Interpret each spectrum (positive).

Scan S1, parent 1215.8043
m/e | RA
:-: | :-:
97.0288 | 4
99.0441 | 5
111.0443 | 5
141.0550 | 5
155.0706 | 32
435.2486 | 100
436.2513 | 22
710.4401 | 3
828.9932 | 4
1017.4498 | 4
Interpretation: By mass alone: 155.0706 C8H11O3+, 111.0443 C6H7O2+. No formula scored well. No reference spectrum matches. Retention time: 4.7 min.

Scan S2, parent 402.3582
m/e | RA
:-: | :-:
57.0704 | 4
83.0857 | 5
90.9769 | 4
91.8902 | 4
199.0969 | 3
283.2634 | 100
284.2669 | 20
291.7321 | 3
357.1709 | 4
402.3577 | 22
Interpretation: [M]+ of C23H48NO4; a weak lead is 2-hexadecanoyloxyethyl-bis(2-hydroxyethyl)-methylazanium, CCCCCCCCCCCCCCCC(=O)OCC[N+](C)(CCO)CCO or something close to it. A better scan would help confirm this. Confidence 0.64. Retention time: 5.3 min.
Chance of each structure: 2-hexadecanoyloxyethyl-bis(2-hydroxyethyl)-methylazanium, CCCCCCCCCCCCCCCC(=O)OCC[N+](C)(CCO)CCO as [M]+: 0.64 | 2-[2-[2-(methylamino)ethoxy]ethoxy]ethyl hexadecanoate, CCCCCCCCCCCCCCCC(=O)OCCOCCOCCNC as [M+H]+: 0.05 | none of these: 0.31
Peaks: 402.3577 precursor | 283.2634 C18H35O2+ (C5H13NO2 lost) | 83.0857 C6H11+

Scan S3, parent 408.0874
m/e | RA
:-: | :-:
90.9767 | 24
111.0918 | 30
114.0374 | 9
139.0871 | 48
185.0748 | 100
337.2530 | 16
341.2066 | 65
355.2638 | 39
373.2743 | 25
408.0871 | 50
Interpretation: By mass alone: 139.0871 C7H11N2O+, 111.0918 C6H11N2+. No formula scored well. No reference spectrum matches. Retention time: 5.3 min.

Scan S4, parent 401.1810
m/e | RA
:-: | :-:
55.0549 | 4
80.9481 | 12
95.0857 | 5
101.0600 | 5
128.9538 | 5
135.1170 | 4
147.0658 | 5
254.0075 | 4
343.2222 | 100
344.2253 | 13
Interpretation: By mass alone: 147.0658 C6H11O4+, 101.0600 C5H9O2+, 95.0857 C7H11+. No formula scored well. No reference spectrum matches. Retention time: 5.7 min.

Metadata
Sample origin: Homo sapiens
Instrument: Q Exactive
Study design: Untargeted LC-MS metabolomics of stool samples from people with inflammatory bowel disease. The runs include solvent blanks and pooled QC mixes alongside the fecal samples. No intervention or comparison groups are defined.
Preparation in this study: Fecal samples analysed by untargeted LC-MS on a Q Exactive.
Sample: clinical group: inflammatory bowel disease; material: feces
Title: IBD Stool Samples Metabolomics
Repository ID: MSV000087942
